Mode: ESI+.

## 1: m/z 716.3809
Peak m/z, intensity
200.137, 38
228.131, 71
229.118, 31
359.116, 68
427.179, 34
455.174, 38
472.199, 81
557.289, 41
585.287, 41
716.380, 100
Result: Likely formula C31H53N7O12 ([M+H]+, ion C31H54N7O12+). Confidence 0.80. Observed at 224 s.
Assigned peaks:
  200.137 C9H18N3O2+
  455.174 C19H27N4O9+
  716.380 C31H54N7O12+ (precursor)

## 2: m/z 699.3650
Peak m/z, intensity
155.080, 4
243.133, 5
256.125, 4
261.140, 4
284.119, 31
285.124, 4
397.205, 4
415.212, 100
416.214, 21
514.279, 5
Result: No annotation. Observed at 227 s.

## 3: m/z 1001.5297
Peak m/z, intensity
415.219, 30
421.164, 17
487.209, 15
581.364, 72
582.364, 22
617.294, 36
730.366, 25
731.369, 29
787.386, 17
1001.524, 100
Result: Likely formula C47H72N10O14 ([M+H]+, ion C47H73N10O14+). A better scan would help confirm this. Confidence 0.73. Observed at 228 s.
Possible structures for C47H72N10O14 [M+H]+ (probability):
  CC(C)CC(NC(=O)C(NC(=O)C1CCCN1C(=O)C(CCC(=O)O)NC(=O)C(CCC(N)=O)NC(=O)C(N)Cc1ccc(O)cc1)C(C)C)C(=O)NCC(=O)N1CCCC1C(=O)NC(C(=O)O)C(C)C: 0.31
  something else: 0.69

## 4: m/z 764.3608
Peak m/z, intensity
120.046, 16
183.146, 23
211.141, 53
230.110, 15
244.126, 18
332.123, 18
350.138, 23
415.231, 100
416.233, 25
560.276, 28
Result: Tentative composition C35H54N7O10S+. Confidence 0.69. Observed at 230 s.
Assigned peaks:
  120.046 C4H10NOS+
  211.141 C11H19N2O2+
Possible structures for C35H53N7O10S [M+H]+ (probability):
  CC(C)CC(NC(=O)C1CCCN1C(=O)C(CCS(C)=O)NC(=O)C(NC(=O)C(N)C(C)O)C(C)O)C(=O)NC(Cc1c[nH]c2ccccc12)C(=O)O (in silico): 0.11
  CCC(C)C(NC(=O)C1CCCN1C(=O)C(CCS(C)=O)NC(=O)C(NC(=O)C(N)C(C)O)C(C)O)C(=O)NC(Cc1c[nH]c2ccccc12)C(=O)O (in silico): 0.04
  something else: 0.85

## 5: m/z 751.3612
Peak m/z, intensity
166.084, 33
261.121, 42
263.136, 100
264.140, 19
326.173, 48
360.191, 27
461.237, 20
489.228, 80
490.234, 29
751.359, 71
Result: [M+H]+ of C38H50N6O10; a weak lead is CC(C)C(NC(=O)C1CCCN1C(=O)C(N)Cc1ccc(O)cc1)C(=O)NC(CCC(=O)O)C(=O)N1CCCC1C(=O)NC(Cc1ccccc1)C(=O)O or something close to it. Confidence 0.51. Observed at 230 s.
Assigned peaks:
  261.121 C14H17N2O3+
  263.136 C14H19N2O3+
  326.173 C20H24NO3+
  751.359 C38H51N6O10+ (precursor)
Possible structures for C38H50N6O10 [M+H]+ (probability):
  CC(C)C(NC(=O)C1CCCN1C(=O)C(N)Cc1ccc(O)cc1)C(=O)NC(CCC(=O)O)C(=O)N1CCCC1C(=O)NC(Cc1ccccc1)C(=O)O: 0.51
  CC(C)C(NC(=O)C(N)Cc1ccc(O)cc1)C(=O)N1CCCC1C(=O)NC(CCC(=O)O)C(=O)N1CCCC1C(=O)NC(Cc1ccccc1)C(=O)O: 0.11
  something else: 0.38

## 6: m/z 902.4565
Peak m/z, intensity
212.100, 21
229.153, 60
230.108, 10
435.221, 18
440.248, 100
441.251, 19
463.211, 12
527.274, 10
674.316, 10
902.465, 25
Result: Tentative composition C42H64N9O13+. Confidence 0.80. Observed at 230 s.
Assigned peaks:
  229.153 C11H21N2O3+
Possible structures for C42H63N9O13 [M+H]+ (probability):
  CCC(C)C(NC(=O)C1CCCN1C(=O)C(CC(N)=O)NC(=O)C1CCCN1C(=O)C(NC(=O)C(CC(=O)O)NC(=O)C(CO)NC(=O)C(N)Cc1ccccc1)C(C)CC)C(=O)O: 0.15
  something else: 0.85

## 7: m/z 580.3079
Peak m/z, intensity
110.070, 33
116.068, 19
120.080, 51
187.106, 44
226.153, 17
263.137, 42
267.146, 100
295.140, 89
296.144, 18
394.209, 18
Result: [M+H]+ of C31H41N5O6; probably CC(NC(=O)C(NC(=O)C(Cc1ccccc1)NC(=O)C(N)Cc1ccccc1)C(C)C)C(=O)N1CCCC1C(=O)O or a near isomer. Likely class: Polypeptides. Confidence 0.75. Observed at 230 s.
Assigned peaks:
  110.070 C5H8N3+
  120.080 C8H10N+
  187.106 C8H15N2O3+
  226.153 C11H20N3O2+
  263.137 C14H19N2O3+
  267.146 C17H19N2O+
  394.209 C23H28N3O3+
Possible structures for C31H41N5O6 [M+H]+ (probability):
  CC(NC(=O)C(NC(=O)C(Cc1ccccc1)NC(=O)C(N)Cc1ccccc1)C(C)C)C(=O)N1CCCC1C(=O)O: 0.75
  something else: 0.25

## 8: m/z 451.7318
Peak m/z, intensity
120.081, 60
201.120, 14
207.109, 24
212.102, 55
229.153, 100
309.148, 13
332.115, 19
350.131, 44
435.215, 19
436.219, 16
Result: Fragments with one fitting formula: 120.081 C8H10N+. Observed at 232 s.

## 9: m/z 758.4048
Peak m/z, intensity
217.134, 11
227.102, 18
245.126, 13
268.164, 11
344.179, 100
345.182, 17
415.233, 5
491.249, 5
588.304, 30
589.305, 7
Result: Likely formula C37H55N7O10 ([M+H]+, ion C37H56N7O10+). Confidence 0.88. Observed at 233 s.
Assigned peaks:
  245.126 C14H17N2O2+
  588.304 C34H42N3O6+
Possible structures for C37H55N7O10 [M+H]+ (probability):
  CC(NC(=O)C(N)C(C)C)C(=O)N1CCCC1C(=O)NC(Cc1ccccc1)C(=O)N1CCCC1C(=O)NC(CCC(=O)O)C(=O)NC(C(=O)O)C(C)C (in silico): 0.22
  something else: 0.78

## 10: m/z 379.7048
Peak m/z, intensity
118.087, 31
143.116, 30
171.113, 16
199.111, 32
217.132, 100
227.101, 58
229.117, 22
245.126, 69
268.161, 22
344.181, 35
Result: Unassigned. Observed at 233 s.

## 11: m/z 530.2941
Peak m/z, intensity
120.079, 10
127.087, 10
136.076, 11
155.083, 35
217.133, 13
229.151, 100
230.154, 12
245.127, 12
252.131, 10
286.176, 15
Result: [M+H]+ of C27H39N5O6; a weak lead is CCC(C)C(NC(=O)C1CCCN1C(=O)CNC(=O)C1CCCN1C(=O)C(N)Cc1ccccc1)C(=O)O or something close to it. Likely class: Polypeptides. A better scan would help confirm this. Confidence 0.52. Observed at 234 s.
Assigned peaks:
  120.079 C8H10N+
  155.083 C12H11+
  217.133 C13H17N2O+
  245.127 C14H17N2O2+
  252.131 C12H18N3O3+
Possible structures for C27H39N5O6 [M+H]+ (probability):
  CCC(C)C(NC(=O)C1CCCN1C(=O)CNC(=O)C1CCCN1C(=O)C(N)Cc1ccccc1)C(=O)O: 0.33
  CC(C)CC(NC(=O)C1CCCN1C(=O)CNC(=O)C1CCCN1C(=O)C(N)Cc1ccccc1)C(=O)O (in silico): 0.07
  CCC(C)C(NC(=O)C1CCCN1C(=O)C(Cc1ccccc1)NC(=O)C1CCCN1C(=O)CN)C(=O)O: 0.03
  something else: 0.57

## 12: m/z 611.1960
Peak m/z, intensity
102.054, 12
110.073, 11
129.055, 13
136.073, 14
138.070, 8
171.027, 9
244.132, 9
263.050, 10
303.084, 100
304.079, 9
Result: [M+H]+ of C28H34O15; probably Hesperidin, COc1ccc(C2CC(=O)c3c(O)cc(OC4OC(COC5OC(C)C(O)C(O)C5O)C(O)C(O)C4O)cc3O2)cc1O or a near isomer. Confidence 0.89. Observed at 235 s.
Assigned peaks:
  171.027 C7H7O5+
  303.084 C16H15O6+
Possible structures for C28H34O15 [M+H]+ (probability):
  Neohesperidin, COc1ccc(C2CC(=O)c3c(O)cc(OC4OC(CO)C(O)C(O)C4OC4OC(C)C(O)C(O)C4O)cc3O2)cc1O: 0.24
  Clematin, COc1cc(C2CC(=O)c3c(O)cc(OC4OC(COC5OC(C)C(O)C(O)C5O)C(O)C(O)C4O)cc3O2)ccc1O: 0.04
  Hesperidin, COc1ccc(C2CC(=O)c3c(O)cc(OC4OC(COC5OC(C)C(O)C(O)C5O)C(O)C(O)C4O)cc3O2)cc1O: 0.03
  something else: 0.69

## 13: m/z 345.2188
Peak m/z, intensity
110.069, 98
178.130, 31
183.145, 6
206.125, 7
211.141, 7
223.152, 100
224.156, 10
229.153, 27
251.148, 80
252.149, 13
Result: Probably not a sample metabolite as such: magnesium adduct ion, MgC13H34N2O5Na+. Confidence 0.51. Observed at 236 s.

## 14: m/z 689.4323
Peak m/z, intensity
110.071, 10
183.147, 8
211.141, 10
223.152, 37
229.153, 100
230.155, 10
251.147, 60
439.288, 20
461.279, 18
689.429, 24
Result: Likely formula C34H56N8O7 ([M+H]+, ion C34H57N8O7+). Confidence 0.96. Observed at 236 s.
Assigned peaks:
  183.147 C10H19N2O+
  229.153 C11H21N2O3+
  689.429 C34H57N8O7+ (precursor)
Possible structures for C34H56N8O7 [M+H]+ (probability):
  CC(C)CC(NC(=O)C1CCCN1C(=O)C(CC(C)C)NC(=O)C1CCCN1C(=O)C(CC(C)C)NC(=O)C(N)Cc1cnc[nH]1)C(=O)O: 0.28
  something else: 0.72

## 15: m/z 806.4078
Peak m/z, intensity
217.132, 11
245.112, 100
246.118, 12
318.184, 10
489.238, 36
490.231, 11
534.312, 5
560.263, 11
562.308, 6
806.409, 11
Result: [M+H]+ of C41H55N7O10; a weak lead is CC(NC(=O)C(NC(=O)C(N)Cc1ccccc1)C(C)C)C(=O)N1CCCC1C(=O)NC(Cc1ccccc1)C(=O)N1CCCC1C(=O)NC(CCC(=O)O)C(=O)O or something close to it. Likely class: Carboxylic acids and derivatives. A better scan would help confirm this. Confidence 0.53. Observed at 236 s.
Assigned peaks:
  217.132 C13H17N2O+
  806.409 C41H56N7O10+ (precursor)
Possible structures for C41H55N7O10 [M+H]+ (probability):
  CC(NC(=O)C(NC(=O)C(N)Cc1ccccc1)C(C)C)C(=O)N1CCCC1C(=O)NC(Cc1ccccc1)C(=O)N1CCCC1C(=O)NC(CCC(=O)O)C(=O)O: 0.53
  something else: 0.47

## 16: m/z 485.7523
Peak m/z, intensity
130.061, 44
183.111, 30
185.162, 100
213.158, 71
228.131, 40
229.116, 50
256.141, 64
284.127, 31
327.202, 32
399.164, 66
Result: Unknown. Observed at 241 s.

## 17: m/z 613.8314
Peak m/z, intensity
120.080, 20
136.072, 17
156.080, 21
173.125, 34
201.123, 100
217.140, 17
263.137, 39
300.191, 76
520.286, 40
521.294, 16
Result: Fragments with one fitting formula: 156.080 C11H10N+, 120.080 C8H10N+. Observed at 245 s.

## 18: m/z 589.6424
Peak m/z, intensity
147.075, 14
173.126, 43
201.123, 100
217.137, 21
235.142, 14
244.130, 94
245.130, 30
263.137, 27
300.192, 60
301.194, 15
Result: Fragments with one fitting formula: 147.075 C5H11N2O3+. Observed at 249 s.

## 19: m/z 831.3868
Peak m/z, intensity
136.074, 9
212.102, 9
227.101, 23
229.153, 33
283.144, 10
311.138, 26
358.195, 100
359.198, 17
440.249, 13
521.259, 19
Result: Tentative composition C43H55N6O11+. Confidence 0.56. Observed at 250 s.
Assigned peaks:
  136.074 C8H10NO+
  212.102 C9H14N3O3+
  229.153 C11H21N2O3+

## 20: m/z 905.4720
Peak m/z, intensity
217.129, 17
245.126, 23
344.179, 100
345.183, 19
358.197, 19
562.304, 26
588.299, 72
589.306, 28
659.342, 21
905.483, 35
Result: [M+H]+ of C46H64N8O11; a weak lead is CC(NC(=O)C(NC(=O)C(N)Cc1ccccc1)C(C)C)C(=O)N1CCCC1C(=O)NC(Cc1ccccc1)C(=O)N1CCCC1C(=O)NC(CCC(=O)O)C(=O)NC(C(=O)O)C(C)C or something close to it. Likely class: Carboxylic acids and derivatives. Confidence 0.61. Observed at 254 s.
Assigned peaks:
  245.126 C14H17N2O2+
Possible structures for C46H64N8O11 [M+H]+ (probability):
  CC(NC(=O)C(NC(=O)C(N)Cc1ccccc1)C(C)C)C(=O)N1CCCC1C(=O)NC(Cc1ccccc1)C(=O)N1CCCC1C(=O)NC(CCC(=O)O)C(=O)NC(C(=O)O)C(C)C: 0.61
  something else: 0.39

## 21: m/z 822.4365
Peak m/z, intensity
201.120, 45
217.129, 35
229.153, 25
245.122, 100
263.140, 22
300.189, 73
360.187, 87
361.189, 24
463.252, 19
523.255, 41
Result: Likely formula C42H59N7O10 ([M+H]+, ion C42H60N7O10+). Likely class: Carboxylic acids and derivatives. Confidence 0.86. Observed at 256 s.
Assigned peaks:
  229.153 C11H21N2O3+
  245.122 C9H17N4O4+
  263.140 C19H19O+
Possible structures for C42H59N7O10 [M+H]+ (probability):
  CC(C)CC(NC(=O)C(N)CO)C(=O)NC(C(=O)NC(Cc1ccc(O)cc1)C(=O)N1CCCC1C(=O)NC(Cc1ccccc1)C(=O)N1CCCC1C(=O)O)C(C)C (in silico): 0.11
  CCC(C)C(NC(=O)C(N)CO)C(=O)NC(C(=O)NC(Cc1ccc(O)cc1)C(=O)N1CCCC1C(=O)NC(Cc1ccccc1)C(=O)N1CCCC1C(=O)O)C(C)C (in silico): 0.04
  something else: 0.85

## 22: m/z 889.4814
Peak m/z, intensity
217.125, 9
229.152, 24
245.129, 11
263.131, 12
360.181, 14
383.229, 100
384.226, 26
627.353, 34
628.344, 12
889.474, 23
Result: [M+H]+ of C46H64N8O10; a weak lead is CCC(C)C(NC(=O)C1CCCN1C(=O)CNC(=O)C1CCCN1C(=O)C(Cc1ccccc1)NC(=O)C1CCCN1C(=O)C(Cc1ccc(O)cc1)NC(=O)C(N)C(C)C)C(=O)O or something close to it. Likely class: Carboxylic acids and derivatives. A better scan would help confirm this. Confidence 0.51. Observed at 256 s.
Possible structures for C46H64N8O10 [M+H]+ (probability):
  CCC(C)C(NC(=O)C1CCCN1C(=O)CNC(=O)C1CCCN1C(=O)C(Cc1ccccc1)NC(=O)C1CCCN1C(=O)C(Cc1ccc(O)cc1)NC(=O)C(N)C(C)C)C(=O)O: 0.34
  something else: 0.66

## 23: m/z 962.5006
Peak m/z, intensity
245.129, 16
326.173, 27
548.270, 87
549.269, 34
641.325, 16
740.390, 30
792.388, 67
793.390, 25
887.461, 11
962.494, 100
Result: Likely formula C48H67N9O12 ([M+H]+, ion C48H68N9O12+). Confidence 0.82. Observed at 257 s.
Assigned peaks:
  887.461 C46H63N8O10+ loss of C2H5NO2
  962.494 C48H68N9O12+ (precursor)
Possible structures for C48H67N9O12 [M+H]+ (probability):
  CC(NC(=O)C(N)C(C)C)C(=O)N1CCCC1C(=O)NC(Cc1ccccc1)C(=O)N1CCCC1C(=O)NC(CCC(=O)O)C(=O)NC(C(=O)NC(Cc1ccccc1)C(=O)NCC(=O)O)C(C)C (in silico): 0.14
  something else: 0.86

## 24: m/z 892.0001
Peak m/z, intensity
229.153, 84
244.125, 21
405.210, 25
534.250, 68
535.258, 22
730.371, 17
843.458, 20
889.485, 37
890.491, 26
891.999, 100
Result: Unassigned. Observed at 264 s.

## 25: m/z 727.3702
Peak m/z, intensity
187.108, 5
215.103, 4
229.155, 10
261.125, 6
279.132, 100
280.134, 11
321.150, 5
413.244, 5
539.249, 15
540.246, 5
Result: Not annotated. Observed at 267 s.

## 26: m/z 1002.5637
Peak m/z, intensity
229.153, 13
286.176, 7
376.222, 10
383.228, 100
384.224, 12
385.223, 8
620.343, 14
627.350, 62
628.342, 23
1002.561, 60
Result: Likely formula C52H75N9O11 ([M+H]+, ion C52H76N9O11+). Confidence 0.86. Observed at 268 s.
Assigned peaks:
  229.153 C11H21N2O3+
  1002.561 C52H76N9O11+ (precursor)

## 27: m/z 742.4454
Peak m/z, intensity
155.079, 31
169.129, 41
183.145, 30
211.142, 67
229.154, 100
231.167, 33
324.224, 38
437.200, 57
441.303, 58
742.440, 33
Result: [M+H]+ of C38H59N7O8; a weak lead is CCC(C)C(NC(=O)C(NC(=O)C1CCCN1C(=O)C(Cc1ccccc1)NC(=O)C1CCCN1C(=O)CN)C(C)CC)C(=O)NC(C(=O)O)C(C)C or something close to it. Likely class: Polypeptides. Confidence 0.52. Observed at 268 s.
Assigned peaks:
  211.142 C11H19N2O2+
  229.154 C11H21N2O3+
  231.167 C11H23N2O3+
  324.224 C17H30N3O3+
  441.303 C22H41N4O5+
  742.440 C38H60N7O8+ (precursor)
Possible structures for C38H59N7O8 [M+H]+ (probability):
  CCC(C)C(NC(=O)C(NC(=O)C1CCCN1C(=O)C(Cc1ccccc1)NC(=O)C1CCCN1C(=O)CN)C(C)CC)C(=O)NC(C(=O)O)C(C)C: 0.29
  CCC(C)C(NC(=O)C1CCCN1C(=O)C(Cc1ccccc1)NC(=O)C1CCCN1C(=O)CN)C(=O)NC(CC(C)C)C(=O)NC(C(=O)O)C(C)C: 0.22
  something else: 0.49

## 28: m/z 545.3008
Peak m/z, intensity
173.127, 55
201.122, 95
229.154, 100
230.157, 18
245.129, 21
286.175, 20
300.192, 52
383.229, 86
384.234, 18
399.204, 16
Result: Tentative formulas, best first: C30H45N2O5S+ (97% of fragment height). Observed at 269 s.

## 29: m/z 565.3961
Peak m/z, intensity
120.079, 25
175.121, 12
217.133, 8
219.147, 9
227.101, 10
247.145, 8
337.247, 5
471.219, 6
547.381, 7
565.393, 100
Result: Losses from the precursor: H2O to 547.381. Tentative formulas, best first: C35H53N2O4+ (79% of fragment height). Observed at 277 s.

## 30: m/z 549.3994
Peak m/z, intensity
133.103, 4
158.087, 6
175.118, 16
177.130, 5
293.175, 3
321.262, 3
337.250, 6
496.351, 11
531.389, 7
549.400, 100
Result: [M+H]+ of C30H52N4O5; probably Arg-DCA, CC(CCC(=O)NC(CCCNC(=N)N)C(=O)O)C1CCC2C3CCC4CC(O)CCC4(C)C3CC(O)C12C or a near isomer. Likely class: Steroids and steroid derivatives. Confidence 0.76. Observed at 304 s.
Assigned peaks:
  496.351 C30H46N3O3+ loss of 2 H2O + NH3
  531.389 C30H51N4O4+ loss of H2O
  549.400 C30H53N4O5+ (precursor)
Possible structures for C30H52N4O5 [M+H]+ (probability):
  Arg-UDCA, CC(CCC(=O)NC(CCCNC(=N)N)C(=O)O)C1CCC2C3C(O)CC4CC(O)CCC4(C)C3CCC12C: 0.16
  Arg-DCA, CC(CCC(=O)NC(CCCNC(=N)N)C(=O)O)C1CCC2C3CCC4CC(O)CCC4(C)C3CC(O)C12C: 0.11
  something else: 0.73

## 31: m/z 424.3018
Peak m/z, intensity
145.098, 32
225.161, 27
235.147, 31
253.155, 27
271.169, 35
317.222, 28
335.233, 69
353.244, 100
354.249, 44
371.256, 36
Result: Tentatively 7-Ketodeoxycholic acid, CC(CCC(=O)O)C1CCC2C3C(=O)CC4CC(O)CCC4(C)C3CC(O)C12C (C24H38O5, [M+NH4]+). Observed at 306 s.

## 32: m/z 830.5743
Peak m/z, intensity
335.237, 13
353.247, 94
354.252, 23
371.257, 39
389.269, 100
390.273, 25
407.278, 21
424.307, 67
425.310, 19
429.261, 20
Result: Likely 3-alpha-7-beta-12-keto, CC(CCC(=O)O)C1CCC2C3C(O)CC4CC(O)CCC4(C)C3CC(=O)C12C (C24H38O5, [2M+NH4]+). Likely class: Steroids and steroid derivatives. This ion alone may not settle the call. Confidence 0.72. Observed at 308 s.
Assigned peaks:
  335.237 C17H35O6+
  353.247 C17H37O7+
  429.261 C26H37O5+

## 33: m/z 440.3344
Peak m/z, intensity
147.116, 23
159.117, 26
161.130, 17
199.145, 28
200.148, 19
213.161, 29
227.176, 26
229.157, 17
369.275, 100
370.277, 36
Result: [M+NH4]+ of C25H42O5; probably Cholic Acid, Methyl Ester, COC(=O)CCC(C)C1CCC2C3C(O)CC4CC(O)CCC4(C)C3CC(O)C12C or a near isomer. Confidence 0.84. Observed at 368 s.
Assigned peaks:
  147.116 C11H15+
  159.117 C12H15+
  161.130 C12H17+
  199.145 C15H19+
  213.161 C16H21+
  227.176 C17H23+
  229.157 C16H21O+
  369.275 C25H37O2+ loss of H9NO3
Possible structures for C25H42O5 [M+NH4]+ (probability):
  Cholic Acid, Methyl Ester, COC(=O)CCC(C)C1CCC2C3C(O)CC4CC(O)CCC4(C)C3CC(O)C12C: 0.09
  COC(=O)CCC(C)C1CC(O)C2C3C(O)CC4CC(O)CCC4(C)C3CCC12C: 0.06
  something else: 0.85

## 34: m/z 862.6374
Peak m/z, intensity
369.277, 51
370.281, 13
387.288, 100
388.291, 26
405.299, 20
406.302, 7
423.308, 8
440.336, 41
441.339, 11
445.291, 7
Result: Tentative composition C50H88NO10+. This ion alone may not settle the call. Confidence 0.87. Observed at 370 s.
Assigned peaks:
  369.277 C25H37O2+
  387.288 C25H39O3+
  423.308 C25H43O5+
  440.336 C25H46NO5+
  445.291 C27H41O5+

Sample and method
Source: Mus musculus
Mass spectrometer: maXis
Preparation in this study: Fecal cultures exposed to bile acid conjugates, extracted, and analysed by LC-MS/MS on a Bruker maXis qTOF.
Study design: Fecal cultures were incubated with microbially conjugated bile acids (amino acid conjugates of Gly, Ile, Leu, Phe, Tyr) at three concentrations. Blanks, extraction blanks, no-sample wells and unexposed fecal samples serve as controls.
Run details: dose: 50 uM; material: fecal culture; treatment: Gly-conjugated bile acid; method: LC-MS maXis
Data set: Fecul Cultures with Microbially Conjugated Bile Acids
